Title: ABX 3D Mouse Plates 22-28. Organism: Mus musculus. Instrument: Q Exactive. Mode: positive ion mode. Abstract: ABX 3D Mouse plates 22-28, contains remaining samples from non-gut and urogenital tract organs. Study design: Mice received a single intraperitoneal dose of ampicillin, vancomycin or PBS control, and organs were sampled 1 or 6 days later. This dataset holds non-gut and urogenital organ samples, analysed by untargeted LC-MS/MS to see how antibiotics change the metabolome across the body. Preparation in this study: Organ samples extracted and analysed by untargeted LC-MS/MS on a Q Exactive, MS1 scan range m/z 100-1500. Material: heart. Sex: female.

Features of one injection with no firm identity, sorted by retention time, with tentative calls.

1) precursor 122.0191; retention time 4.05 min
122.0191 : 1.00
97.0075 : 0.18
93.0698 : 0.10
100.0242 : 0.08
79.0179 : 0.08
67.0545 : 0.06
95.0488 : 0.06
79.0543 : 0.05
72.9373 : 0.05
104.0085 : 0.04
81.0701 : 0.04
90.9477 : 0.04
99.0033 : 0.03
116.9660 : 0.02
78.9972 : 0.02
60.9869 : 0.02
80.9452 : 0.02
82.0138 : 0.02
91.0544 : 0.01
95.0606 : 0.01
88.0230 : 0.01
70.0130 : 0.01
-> Reads as magnesium adduct ion (MgC3H7O2Na+). A better scan would help confirm this. Confidence 0.71.

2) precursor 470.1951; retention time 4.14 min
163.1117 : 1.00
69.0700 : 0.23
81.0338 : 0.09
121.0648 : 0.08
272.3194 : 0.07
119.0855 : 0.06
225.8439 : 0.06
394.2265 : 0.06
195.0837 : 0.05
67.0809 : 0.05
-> Ranked ion formulas (unconfirmed): C29H28NO5+ 0.72; C21H32N3O7S+ 0.17. Top candidate: [M+H]+ of C29H27NO5. Assuming C29H28NO5+: fragments: 163.1117 C11H15O+, 121.0648 C8H9O+, 119.0855 C9H11+, 81.0338 C5H5O+, 69.0700 C5H9+.

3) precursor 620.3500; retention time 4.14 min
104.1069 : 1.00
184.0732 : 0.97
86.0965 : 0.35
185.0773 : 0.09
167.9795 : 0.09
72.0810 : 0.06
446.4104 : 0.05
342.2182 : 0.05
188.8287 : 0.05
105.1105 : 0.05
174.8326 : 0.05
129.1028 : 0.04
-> Ion formula probably C28H56NNaO10P+. Another ion of the same compound would help confirm this. Confidence 0.53.
Peaks:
  342.2182: C18H33NO3P+
  104.1069: C5H14NO+
  86.0965: C5H12N+
  72.0810: C4H10N+

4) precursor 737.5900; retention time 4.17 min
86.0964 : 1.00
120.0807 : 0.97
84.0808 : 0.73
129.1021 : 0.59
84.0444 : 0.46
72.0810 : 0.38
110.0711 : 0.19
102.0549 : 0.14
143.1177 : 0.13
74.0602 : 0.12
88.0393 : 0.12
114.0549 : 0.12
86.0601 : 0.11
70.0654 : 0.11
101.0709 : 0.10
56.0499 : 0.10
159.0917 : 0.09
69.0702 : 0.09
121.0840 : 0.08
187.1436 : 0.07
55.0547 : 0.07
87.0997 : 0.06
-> Low-mass fragments fit 159.0917 C10H11N2+, 143.1177 C7H15N2O+, 129.1021 C6H13N2O+, 120.0807 C8H10N+, 114.0549 C5H8NO2+, 110.0711 C5H8N3+, 102.0549 C4H8NO2+, 101.0709 C4H9N2O+, 88.0393 C3H6NO2+, 86.0964 C5H12N+, 86.0601 C4H8NO+, 84.0808 C5H10N+, 84.0444 C4H6NO+, 74.0602 C3H8NO+, 72.0810 C4H10N+, 70.0654 C4H8N+, 69.0702 C5H9+, 56.0499 C3H6N+, 55.0547 C4H7+. Often a marker: 120.0807 (phenylalanine immonium), 110.0711 (histidine immonium), 86.0964 (leucine or isoleucine immonium); isomers are possible.

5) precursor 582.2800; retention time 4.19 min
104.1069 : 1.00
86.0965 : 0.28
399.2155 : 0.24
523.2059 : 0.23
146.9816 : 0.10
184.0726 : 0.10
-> Mass differences fit C3H9N to 523.2059. Low-mass fragments fit 104.1069 C5H14NO+, 86.0965 C5H12N+. Often a marker: 104.1069 (choline); isomers are possible. Ranked ion formulas (unconfirmed): C31H40N3O8+ 0.19.

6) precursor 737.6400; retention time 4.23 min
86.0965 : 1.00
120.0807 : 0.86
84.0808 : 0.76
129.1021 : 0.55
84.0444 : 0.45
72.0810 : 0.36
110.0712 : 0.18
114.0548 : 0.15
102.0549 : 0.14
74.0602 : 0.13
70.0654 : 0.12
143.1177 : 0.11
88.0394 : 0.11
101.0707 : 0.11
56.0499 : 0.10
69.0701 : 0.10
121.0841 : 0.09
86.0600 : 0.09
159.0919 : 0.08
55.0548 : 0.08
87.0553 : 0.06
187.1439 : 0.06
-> Low-mass fragments fit 159.0919 C10H11N2+, 143.1177 C7H15N2O+, 129.1021 C6H13N2O+, 120.0807 C8H10N+, 114.0548 C5H8NO2+, 110.0712 C5H8N3+, 102.0549 C4H8NO2+, 101.0707 C4H9N2O+, 88.0394 C3H6NO2+, 87.0553 C3H7N2O+, 86.0965 C5H12N+, 86.0600 C4H8NO+, 84.0808 C5H10N+, 84.0444 C4H6NO+, 74.0602 C3H8NO+, 72.0810 C4H10N+, 70.0654 C4H8N+, 69.0701 C5H9+, 56.0499 C3H6N+, 55.0548 C4H7+. Often a marker: 120.0807 (phenylalanine immonium), 110.0712 (histidine immonium), 84.0808 (lysine or pipecolate immonium); isomers are possible.

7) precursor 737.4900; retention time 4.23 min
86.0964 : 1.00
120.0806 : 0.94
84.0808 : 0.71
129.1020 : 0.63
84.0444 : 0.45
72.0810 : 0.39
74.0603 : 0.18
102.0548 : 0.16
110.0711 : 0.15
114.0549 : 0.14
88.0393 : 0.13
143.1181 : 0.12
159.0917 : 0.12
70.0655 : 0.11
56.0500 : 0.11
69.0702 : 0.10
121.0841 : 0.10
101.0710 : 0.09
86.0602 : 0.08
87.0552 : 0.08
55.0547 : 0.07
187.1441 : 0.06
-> Low-mass fragments fit 159.0917 C10H11N2+, 143.1181 C7H15N2O+, 129.1020 C6H13N2O+, 120.0806 C8H10N+, 114.0549 C5H8NO2+, 110.0711 C5H8N3+, 102.0548 C4H8NO2+, 101.0710 C4H9N2O+, 88.0393 C3H6NO2+, 87.0552 C3H7N2O+, 86.0964 C5H12N+, 86.0602 C4H8NO+, 84.0808 C5H10N+, 84.0444 C4H6NO+, 74.0603 C3H8NO+, 72.0810 C4H10N+, 70.0655 C4H8N+, 69.0702 C5H9+, 56.0500 C3H6N+, 55.0547 C4H7+. Often a marker: 120.0806 (phenylalanine immonium), 86.0964 (leucine or isoleucine immonium), 84.0808 (lysine or pipecolate immonium); isomers are possible.

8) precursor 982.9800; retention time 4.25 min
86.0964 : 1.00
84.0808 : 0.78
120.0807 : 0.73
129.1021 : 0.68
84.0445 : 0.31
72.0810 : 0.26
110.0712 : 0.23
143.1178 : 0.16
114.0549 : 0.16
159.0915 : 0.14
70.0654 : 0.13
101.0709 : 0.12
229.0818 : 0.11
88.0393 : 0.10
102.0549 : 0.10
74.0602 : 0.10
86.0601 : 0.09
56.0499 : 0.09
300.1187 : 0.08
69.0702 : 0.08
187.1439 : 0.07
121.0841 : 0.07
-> Low-mass fragments fit 159.0915 C10H11N2+, 143.1178 C7H15N2O+, 129.1021 C6H13N2O+, 120.0807 C8H10N+, 114.0549 C5H8NO2+, 110.0712 C5H8N3+, 102.0549 C4H8NO2+, 101.0709 C4H9N2O+, 88.0393 C3H6NO2+, 86.0964 C5H12N+, 86.0601 C4H8NO+, 84.0808 C5H10N+, 84.0445 C4H6NO+, 74.0602 C3H8NO+, 72.0810 C4H10N+, 70.0654 C4H8N+, 69.0702 C5H9+, 56.0499 C3H6N+. Often a marker: 120.0807 (phenylalanine immonium), 110.0712 (histidine immonium), 86.0964 (leucine or isoleucine immonium); isomers are possible.

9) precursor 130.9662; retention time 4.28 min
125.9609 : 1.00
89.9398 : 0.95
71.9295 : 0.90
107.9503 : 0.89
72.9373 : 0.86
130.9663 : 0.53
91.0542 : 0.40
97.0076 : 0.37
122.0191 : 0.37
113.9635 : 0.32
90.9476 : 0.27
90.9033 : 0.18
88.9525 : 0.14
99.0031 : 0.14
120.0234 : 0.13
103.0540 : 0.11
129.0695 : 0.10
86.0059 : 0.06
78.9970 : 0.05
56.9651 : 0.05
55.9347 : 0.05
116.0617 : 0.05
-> Reads as iron adduct ion (FeC2H5NO2+). Confidence 0.97.

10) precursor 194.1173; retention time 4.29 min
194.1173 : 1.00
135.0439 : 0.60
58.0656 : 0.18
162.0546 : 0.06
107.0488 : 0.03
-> Tentatively (4-carboxyphenyl)methyl-trimethylazanium, C[N+](C)(C)Cc1ccc(C(=O)O)cc1 (C11H16NO2, [M]+). Confidence 0.57.
Possible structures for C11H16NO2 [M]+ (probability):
  (4-carboxyphenyl)methyl-trimethylazanium, C[N+](C)(C)Cc1ccc(C(=O)O)cc1 57%
  (3-carboxyphenyl)methyl-trimethylazanium, C[N+](C)(C)Cc1cccc(C(=O)O)c1 6%
  other 37%
Peaks:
  194.1173: C11H16NO2+ precursor
  135.0439: C8H7O2+ (C3H9N lost)
  107.0488: C7H7O+ (C4H9NO lost)
  58.0656: C3H8N+

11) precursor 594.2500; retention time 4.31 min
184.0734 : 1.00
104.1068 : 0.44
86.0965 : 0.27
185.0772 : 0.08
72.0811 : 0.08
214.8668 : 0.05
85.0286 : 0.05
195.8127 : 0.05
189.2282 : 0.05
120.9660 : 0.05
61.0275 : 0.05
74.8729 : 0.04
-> Low-mass fragments fit 104.1068 C5H14NO+, 86.0965 C5H12N+, 85.0286 C4H5O2+, 72.0811 C4H10N+. Often a marker: 104.1068 (choline); isomers are possible. Ranked ion formulas (unconfirmed): C24H40N3O14+ 0.19.

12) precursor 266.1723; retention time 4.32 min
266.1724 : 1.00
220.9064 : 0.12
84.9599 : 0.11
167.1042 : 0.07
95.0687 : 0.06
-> Reads as inorganic or metal-containing ion. A better scan would help confirm this. Confidence 0.78.

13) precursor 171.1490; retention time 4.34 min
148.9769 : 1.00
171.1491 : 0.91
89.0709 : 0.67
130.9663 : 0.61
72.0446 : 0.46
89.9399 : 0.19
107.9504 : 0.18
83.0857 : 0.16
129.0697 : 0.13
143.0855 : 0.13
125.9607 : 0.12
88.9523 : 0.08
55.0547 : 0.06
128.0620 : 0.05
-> Ion formula probably C9H19N2O+.

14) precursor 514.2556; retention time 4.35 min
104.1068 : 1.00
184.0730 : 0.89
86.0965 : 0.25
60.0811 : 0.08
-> Ranked ion formulas (unconfirmed): C25H41NO8P+ 0.59; C30H37NNaO5+ 0.10. Top candidate: [M+H]+ of C25H40NO8P. Assuming C25H41NO8P+: fragment formulas: 184.0730 C5H15NO4P+, 104.1068 C5H14NO+, 86.0965 C5H12N+, 60.0811 C3H10N+.

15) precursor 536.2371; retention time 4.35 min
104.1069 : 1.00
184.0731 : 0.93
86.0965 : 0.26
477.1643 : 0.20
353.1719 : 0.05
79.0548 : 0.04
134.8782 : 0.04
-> Mass differences fit C3H9N to 477.1643. Ranked ion formulas (unconfirmed): C25H40NNaO8P+ 0.73. Top candidate: [M+Na]+ of C25H40NO8P. Assuming C25H40NNaO8P+: peaks explained: 477.1643 C22H31NaO8P+, 104.1069 C5H14NO+, 86.0965 C5H12N+, 79.0548 C6H7+.

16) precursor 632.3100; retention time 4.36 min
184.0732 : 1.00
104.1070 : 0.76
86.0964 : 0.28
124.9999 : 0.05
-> A weak lead: LPC 24:7, C32H52NO7P, [M+K]+. Confidence 0.72.
Peaks:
  104.1070: C5H14NO+
  86.0964: C5H12N+

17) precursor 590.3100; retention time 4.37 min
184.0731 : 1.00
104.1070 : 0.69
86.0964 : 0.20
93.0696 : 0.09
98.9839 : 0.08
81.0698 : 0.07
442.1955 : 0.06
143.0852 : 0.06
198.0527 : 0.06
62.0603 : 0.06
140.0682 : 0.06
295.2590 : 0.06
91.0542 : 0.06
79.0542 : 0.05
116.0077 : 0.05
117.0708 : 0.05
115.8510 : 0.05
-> Ion formula probably C28H49NO10P+. A better scan would help confirm this. Confidence 0.58.
Possible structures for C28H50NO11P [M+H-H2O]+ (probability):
  2-(prostaglandin G2)-glycero-3-phosphocholine, CCCCCC(C=CC1C2CC(OO2)C1CC=CCCCC(=O)OC(CO)COP(=O)([O-])OCC[N+](C)(C)C)OO 19%
  other 81%
Peaks:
  198.0527: C5H13NO5P+
  184.0731: C5H15NO4P+
  143.0852: C11H11+
  104.1070: C5H14NO+
  98.9839: H4O4P+
  93.0696: C7H9+
  91.0542: C7H7+
  86.0964: C5H12N+
  81.0698: C6H9+
  79.0542: C6H7+
  62.0603: C2H8NO+

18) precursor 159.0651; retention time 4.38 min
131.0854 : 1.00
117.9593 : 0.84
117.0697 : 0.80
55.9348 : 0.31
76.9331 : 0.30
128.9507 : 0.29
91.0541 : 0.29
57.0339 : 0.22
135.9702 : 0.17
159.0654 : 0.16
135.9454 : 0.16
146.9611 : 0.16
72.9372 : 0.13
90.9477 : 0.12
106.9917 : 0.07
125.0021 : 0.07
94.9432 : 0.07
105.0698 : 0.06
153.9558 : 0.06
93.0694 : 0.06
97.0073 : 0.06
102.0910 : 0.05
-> Ion formula probably C7H11O4+. A better scan would help confirm this. Much of the strong signal is not assigned to this ion.

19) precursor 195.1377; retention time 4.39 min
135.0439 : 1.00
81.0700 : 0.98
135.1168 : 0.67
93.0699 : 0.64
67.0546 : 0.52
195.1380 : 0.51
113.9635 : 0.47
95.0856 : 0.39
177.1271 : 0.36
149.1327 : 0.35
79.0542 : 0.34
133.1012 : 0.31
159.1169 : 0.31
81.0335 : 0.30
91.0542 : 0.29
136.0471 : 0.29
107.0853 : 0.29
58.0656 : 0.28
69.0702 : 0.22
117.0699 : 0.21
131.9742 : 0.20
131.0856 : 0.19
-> The ion is C12H19O2+. Confidence 1.00.
Peaks:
  195.1380: C12H19O2+ precursor
  177.1271: C12H17O+ (H2O lost)
  159.1169: C12H15+ (2 H2O lost)
  149.1327: C11H17+ (CH2O2 lost)
  135.1168: C10H15+ (C2H4O2 lost)
  133.1012: C10H13+ (C2H6O2 lost)
  131.0856: C10H11+ (C2H8O2 lost)
  117.0699: C9H9+ (C3H10O2 lost)
  107.0853: C8H11+ (C4H8O2 lost)
  95.0856: C7H11+
  93.0699: C7H9+
  91.0542: C7H7+
  81.0700: C6H9+
  81.0335: C5H5O+
  79.0542: C6H7+
  69.0702: C5H9+
  67.0546: C5H7+

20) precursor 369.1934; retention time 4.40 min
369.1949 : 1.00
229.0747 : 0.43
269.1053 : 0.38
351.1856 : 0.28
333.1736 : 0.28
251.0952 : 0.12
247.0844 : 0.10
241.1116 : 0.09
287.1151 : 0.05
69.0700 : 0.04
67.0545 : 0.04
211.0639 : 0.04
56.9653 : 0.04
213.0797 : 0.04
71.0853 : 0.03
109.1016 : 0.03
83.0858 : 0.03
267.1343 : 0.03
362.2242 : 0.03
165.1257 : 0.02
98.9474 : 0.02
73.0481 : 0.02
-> Mass differences fit 2 H2O to 333.1736. Low-mass fragments fit 109.1016 C8H13+, 83.0858 C6H11+, 71.0853 C5H11+, 69.0700 C5H9+, 67.0545 C5H7+. Ranked ion formulas (unconfirmed): C16H35O5P2+ 0.11.

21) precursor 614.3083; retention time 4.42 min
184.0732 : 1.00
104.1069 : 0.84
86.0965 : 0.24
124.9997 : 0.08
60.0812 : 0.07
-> Ion formula probably C30H49NO10P+. Class: Glycerophospholipids. Confidence 0.90.
Peaks:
  184.0732: C5H15NO4P+
  124.9997: C2H6O4P+
  104.1069: C5H14NO+
  86.0965: C5H12N+
  60.0812: C3H10N+

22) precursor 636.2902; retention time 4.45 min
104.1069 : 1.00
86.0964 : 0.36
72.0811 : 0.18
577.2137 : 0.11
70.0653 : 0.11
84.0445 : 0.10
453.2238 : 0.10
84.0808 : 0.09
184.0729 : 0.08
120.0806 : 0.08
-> Ion formula probably C30H48NNaO10P+. Class: Glycerophospholipids. Another ion of the same compound would help confirm this. Confidence 0.87.
Peaks:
  120.0806: C8H10N+
  104.1069: C5H14NO+
  86.0964: C5H12N+
  84.0808: C5H10N+
  84.0445: C4H6NO+
  72.0811: C4H10N+
  70.0653: C4H8N+
